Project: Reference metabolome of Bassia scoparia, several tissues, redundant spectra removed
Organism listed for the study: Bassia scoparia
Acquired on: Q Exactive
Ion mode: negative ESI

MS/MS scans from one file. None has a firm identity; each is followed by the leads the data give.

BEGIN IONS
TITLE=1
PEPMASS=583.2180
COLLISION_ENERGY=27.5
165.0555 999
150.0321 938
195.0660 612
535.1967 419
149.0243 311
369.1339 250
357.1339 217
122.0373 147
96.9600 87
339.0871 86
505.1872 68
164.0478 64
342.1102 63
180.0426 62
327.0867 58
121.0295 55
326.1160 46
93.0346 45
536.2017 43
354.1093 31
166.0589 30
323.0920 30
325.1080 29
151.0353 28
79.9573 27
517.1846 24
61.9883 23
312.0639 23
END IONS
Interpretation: [M-H]- of C31H36O11; a weak lead is buddlenol B, COc1cc(C(O)C(CO)Oc2c(OC)cc(C3Oc4c(OC)cc(C=CCO)cc4C3CO)cc2OC)ccc1O or something close to it. (p = 0.51).
Candidates for C31H36O11 [M-H]-, with the chance of each: buddlenol B, COc1cc(C(O)C(CO)Oc2c(OC)cc(C3Oc4c(OC)cc(C=CCO)cc4C3CO)cc2OC)ccc1O (0.35) | Ficusesquilignan A, COc1cc(C(O)C(CO)Oc2ccc(C3OCC4C(c5cc(OC)c(O)c(OC)c5)OCC34)cc2OC)ccc1O (0.03) | something else (0.62)
Peak formulas, by exact mass: 535.1967 = C30H31O9- (CH4O2 lost) | 505.1872 = C29H29O8- (C2H6O3 lost) | 357.1339 = C20H21O6- | 339.0871 = C19H15O6- | 195.0660 = C10H11O4- | 165.0555 = C9H9O3- | 150.0321 = C8H6O3-• | 149.0243 = C8H5O3- | 122.0373 = C7H6O2-• | 121.0295 = C7H5O2- | 93.0346 = C6H5O-

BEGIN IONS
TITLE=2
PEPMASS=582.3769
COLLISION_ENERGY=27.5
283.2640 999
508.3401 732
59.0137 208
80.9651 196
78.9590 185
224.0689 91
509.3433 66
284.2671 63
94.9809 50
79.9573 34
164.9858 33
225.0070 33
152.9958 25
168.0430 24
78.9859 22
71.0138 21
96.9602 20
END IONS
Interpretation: Tentatively the lipid LPC 18:0 (C26H54NO7P, [M+CH3COO]-). (p = 0.66).
Peak formulas, by exact mass: 283.2640 = C18H35O2- | 224.0689 = C7H15NO5P- | 78.9590 = O3P- | 59.0137 = C2H3O2-

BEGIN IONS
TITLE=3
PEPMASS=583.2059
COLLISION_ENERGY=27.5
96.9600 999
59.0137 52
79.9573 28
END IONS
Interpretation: Small ions: 59.0137 C2H3O2-. Ranked ion formulas (unconfirmed): C24H39O14S- (87% of fragment height).

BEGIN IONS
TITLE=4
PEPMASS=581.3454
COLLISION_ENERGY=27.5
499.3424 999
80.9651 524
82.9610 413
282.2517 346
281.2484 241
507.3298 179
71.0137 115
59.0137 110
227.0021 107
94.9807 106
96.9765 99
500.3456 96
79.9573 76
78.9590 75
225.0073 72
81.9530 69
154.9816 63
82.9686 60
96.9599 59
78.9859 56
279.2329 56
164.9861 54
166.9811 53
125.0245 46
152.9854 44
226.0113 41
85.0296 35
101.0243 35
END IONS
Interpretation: Small ions: 71.0137 C3H3O2-, 59.0137 C2H3O2-.

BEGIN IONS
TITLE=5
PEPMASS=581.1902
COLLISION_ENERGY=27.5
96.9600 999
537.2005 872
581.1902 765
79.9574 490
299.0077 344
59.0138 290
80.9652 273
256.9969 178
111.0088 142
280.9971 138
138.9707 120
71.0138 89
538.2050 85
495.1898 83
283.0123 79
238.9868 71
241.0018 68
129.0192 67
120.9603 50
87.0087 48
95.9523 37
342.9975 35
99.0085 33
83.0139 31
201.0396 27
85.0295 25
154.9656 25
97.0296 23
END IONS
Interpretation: Precursor loses CO2 to 537.2005. Small ions: 111.0088 C5H3O3-, 71.0138 C3H3O2-, 59.0138 C2H3O2-.

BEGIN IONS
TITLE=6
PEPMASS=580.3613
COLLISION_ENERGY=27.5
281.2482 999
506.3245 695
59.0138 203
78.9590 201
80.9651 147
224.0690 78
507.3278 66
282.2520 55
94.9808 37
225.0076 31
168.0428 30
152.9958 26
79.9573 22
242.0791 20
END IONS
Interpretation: Tentatively the lipid LPC 18:1 (C26H52NO7P, [M+CH3COO]-). (p = 0.58).
Peak formulas, by exact mass: 281.2482 = C18H33O2- | 224.0690 = C7H15NO5P- | 78.9590 = O3P- | 59.0138 = C2H3O2-

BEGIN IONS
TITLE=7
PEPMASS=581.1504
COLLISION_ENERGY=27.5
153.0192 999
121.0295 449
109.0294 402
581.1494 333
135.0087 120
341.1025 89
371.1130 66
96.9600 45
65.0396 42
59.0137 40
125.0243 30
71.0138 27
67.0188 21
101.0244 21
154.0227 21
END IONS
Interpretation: Tentative composition C26H29O15-. (p = 0.58).
Peak formulas, by exact mass: 581.1494 = precursor | 153.0192 = C7H5O4- | 121.0295 = C7H5O2- | 109.0294 = C6H5O2- | 65.0396 = C5H5- | 59.0137 = C2H3O2-

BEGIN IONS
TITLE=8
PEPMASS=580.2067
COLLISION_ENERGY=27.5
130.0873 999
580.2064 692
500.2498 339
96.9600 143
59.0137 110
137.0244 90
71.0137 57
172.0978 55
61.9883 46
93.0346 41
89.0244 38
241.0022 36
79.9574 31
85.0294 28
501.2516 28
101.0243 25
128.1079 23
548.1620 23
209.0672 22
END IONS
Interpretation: Precursor loses SO3 to 500.2498. Small ions: 172.0978 C8H14NO3-, 130.0873 C6H12NO2-, 71.0137 C3H3O2-, 59.0137 C2H3O2-. Ranked ion formulas (unconfirmed): C24H38NO13S- (94% of fragment height).

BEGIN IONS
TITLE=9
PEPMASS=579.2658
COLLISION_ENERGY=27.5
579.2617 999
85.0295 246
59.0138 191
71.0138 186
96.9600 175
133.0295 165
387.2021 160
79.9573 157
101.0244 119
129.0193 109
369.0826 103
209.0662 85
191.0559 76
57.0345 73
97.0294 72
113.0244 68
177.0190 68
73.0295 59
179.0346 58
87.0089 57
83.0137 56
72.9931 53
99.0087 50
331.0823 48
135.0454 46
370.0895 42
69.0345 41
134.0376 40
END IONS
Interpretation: Small ions: 113.0244 C5H5O3-, 101.0244 C4H5O3-, 99.0087 C4H3O3-, 97.0294 C5H5O2-, 87.0089 C3H3O3-, 85.0295 C4H5O2-, 83.0137 C4H3O2-, 73.0295 C3H5O2-, 72.9931 C2HO3-, 71.0138 C3H3O2-, 69.0345 C4H5O-, 59.0138 C2H3O2-, 57.0345 C3H5O-. Often a marker: 113.0244 (hexuronic acid or hexose fragment); isomers are possible.

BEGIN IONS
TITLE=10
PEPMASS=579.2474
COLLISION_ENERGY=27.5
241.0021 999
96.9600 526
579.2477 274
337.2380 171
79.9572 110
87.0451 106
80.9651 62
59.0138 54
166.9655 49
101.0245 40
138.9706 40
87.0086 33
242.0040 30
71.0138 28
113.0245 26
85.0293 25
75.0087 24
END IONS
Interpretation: Tentative composition C26H43O12S-. (p = 0.55).
Candidates for C26H44O12S [M-H]-, with the chance of each: CC1(COC2OC(CO)C(OS(=O)(=O)O)C(O)C2O)CCCC2(C)C1CCC13CC(CCC21)C(O)(CO)C3O (0.10) | something else (0.90)
Peak formulas, by exact mass: 579.2477 = precursor | 337.2380 = C20H33O4- | 241.0021 = C6H9O8S- | 166.9655 = C3H3O6S- | 138.9706 = C2H3O5S- | 101.0245 = C4H5O3- | 96.9600 = HO4S- | 87.0451 = C4H7O2- | 80.9651 = HO3S- | 59.0138 = C2H3O2-

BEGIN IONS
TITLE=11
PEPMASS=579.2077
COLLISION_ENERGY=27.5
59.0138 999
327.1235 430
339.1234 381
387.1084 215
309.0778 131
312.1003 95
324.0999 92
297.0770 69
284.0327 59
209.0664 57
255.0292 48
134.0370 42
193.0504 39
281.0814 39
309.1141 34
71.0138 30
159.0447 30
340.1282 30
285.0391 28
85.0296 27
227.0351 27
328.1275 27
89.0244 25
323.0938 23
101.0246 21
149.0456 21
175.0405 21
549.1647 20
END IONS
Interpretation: Likely Dehydrodiconiferyl alcohol 4-O-beta-D-glucopyranoside, COc1cc(C2Oc3c(OC)cc(C=CCO)cc3C2CO)ccc1OC1OC(CO)C(O)C(O)C1O or a close isomer (C26H32O11, [M+CH3COO]-). Likely class: 2-arylbenzofuran flavonoids. (p = 0.79).
Candidates for C26H32O11 [M+CH3COO]-, with the chance of each: Dehydrodiconiferyl alcohol 4-O-beta-D-glucopyranoside, COc1cc(C2Oc3c(OC)cc(C=CCO)cc3C2CO)ccc1OC1OC(CO)C(O)C(O)C1O (0.35) | COc1cc(C2Oc3c(OC)cc(C=CCO)cc3C2COC2OC(CO)C(O)C(O)C2O)ccc1O (0.10) | COc1cc(C2Oc3c(OC)cc(C=CCOC4OC(CO)C(O)C(O)C4O)cc3C2CO)ccc1O (0.10) | COc1cc(C2Oc3c(OC)cc(C4(O)CC4)cc3C2CO)ccc1OC1OC(CO)C(O)C(O)C1O (0.04) | something else (0.41)
Peak formulas, by exact mass: 387.1084 = C20H19O8- | 339.1234 = C20H19O5- | 327.1235 = C19H19O5- | 309.0778 = C18H13O5- | 297.0770 = C17H13O5- | 209.0664 = C7H13O7- | 59.0138 = C2H3O2-

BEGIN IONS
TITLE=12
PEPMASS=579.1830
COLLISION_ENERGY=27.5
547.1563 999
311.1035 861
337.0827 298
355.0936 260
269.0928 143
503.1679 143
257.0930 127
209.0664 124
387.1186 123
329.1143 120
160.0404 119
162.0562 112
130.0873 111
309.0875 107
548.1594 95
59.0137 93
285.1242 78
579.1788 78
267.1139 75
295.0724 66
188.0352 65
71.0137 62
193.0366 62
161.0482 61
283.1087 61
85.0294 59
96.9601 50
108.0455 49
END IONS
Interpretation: Ranked ion formulas (unconfirmed): C26H31N2O13- (92% of fragment height). Top candidate: [M-H]- of C26H32N2O13. Under C26H31N2O13-: fragments: 547.1563 C25H27N2O12-, 503.1679 C24H27N2O10-, 355.0936 C18H15N2O6-, 337.0827 C18H13N2O5-, 329.1143 C17H17N2O5-, 311.1035 C17H15N2O4-, 295.0724 C16H11N2O4-, 285.1242 C16H17N2O3-, 283.1087 C16H15N2O3-, 269.0928 C15H13N2O3-, 267.1139 C16H15N2O2-, 257.0930 C14H13N2O3-, 209.0664 C7H13O7-, 193.0366 C6H9O7-, 188.0352 C10H6NO3-, 162.0562 C9H8NO2-, 160.0404 C9H6NO2-, 130.0873 C6H12NO2-, 108.0455 C6H6NO-, 85.0294 C4H5O2-, 71.0137 C3H3O2-, 59.0137 C2H3O2-.

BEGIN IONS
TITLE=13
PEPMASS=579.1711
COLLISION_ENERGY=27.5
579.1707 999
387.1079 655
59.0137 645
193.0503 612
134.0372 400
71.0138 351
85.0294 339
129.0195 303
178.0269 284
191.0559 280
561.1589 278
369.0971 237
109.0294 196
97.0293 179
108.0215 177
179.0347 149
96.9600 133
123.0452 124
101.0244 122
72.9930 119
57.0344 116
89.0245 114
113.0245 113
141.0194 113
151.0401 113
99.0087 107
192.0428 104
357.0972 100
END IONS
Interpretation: Likely formula C27H32O14 ([M-H]-, ion C27H31O14-). (p = 0.96).
Peak formulas, by exact mass: 579.1707 = precursor | 193.0503 = C10H9O4- | 192.0428 = C10H8O4-• | 191.0559 = C7H11O6- | 179.0347 = C9H7O4- | 178.0269 = C9H6O4-• | 151.0401 = C8H7O3- | 141.0194 = C6H5O4- | 134.0372 = C8H6O2-• | 129.0195 = C5H5O4- | 123.0452 = C7H7O2- | 113.0245 = C5H5O3- | 109.0294 = C6H5O2- | 108.0215 = C6H4O2-• | 101.0244 = C4H5O3- | 99.0087 = C4H3O3- | 97.0293 = C5H5O2- | 89.0245 = C3H5O3- | 85.0294 = C4H5O2- | 72.9930 = C2HO3- | 71.0138 = C3H3O2- | 59.0137 = C2H3O2- | 57.0344 = C3H5O-

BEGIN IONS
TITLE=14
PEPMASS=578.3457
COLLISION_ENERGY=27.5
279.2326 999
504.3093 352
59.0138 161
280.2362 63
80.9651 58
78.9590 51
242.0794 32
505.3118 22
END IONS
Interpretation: Tentatively the lipid LPC 18:2 (C26H50NO7P, [M+CH3COO]-). (p = 0.50).
Peak formulas, by exact mass: 504.3093 = C25H47NO7P- (C3H6O2 lost) | 279.2326 = C18H31O2- | 78.9590 = O3P- | 59.0138 = C2H3O2-

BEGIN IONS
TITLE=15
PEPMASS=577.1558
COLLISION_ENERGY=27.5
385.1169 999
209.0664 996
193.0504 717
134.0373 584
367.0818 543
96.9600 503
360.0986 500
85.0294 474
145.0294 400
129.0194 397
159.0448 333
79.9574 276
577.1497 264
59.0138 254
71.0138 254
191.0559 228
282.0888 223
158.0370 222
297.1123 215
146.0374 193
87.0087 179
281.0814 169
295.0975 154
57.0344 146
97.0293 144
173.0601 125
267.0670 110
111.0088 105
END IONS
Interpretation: Tentative composition C27H29O14-. (p = 0.87).
Peak formulas, by exact mass: 295.0975 = C18H15O4- | 267.0670 = C16H11O4- | 209.0664 = C7H13O7- | 193.0504 = C10H9O4- | 191.0559 = C7H11O6- | 159.0448 = C10H7O2- | 158.0370 = C10H6O2-• | 146.0374 = C9H6O2-• | 145.0294 = C9H5O2- | 134.0373 = C8H6O2-• | 129.0194 = C5H5O4- | 111.0088 = C5H3O3- | 97.0293 = C5H5O2- | 87.0087 = C3H3O3- | 85.0294 = C4H5O2- | 71.0138 = C3H3O2- | 59.0138 = C2H3O2- | 57.0344 = C3H5O-
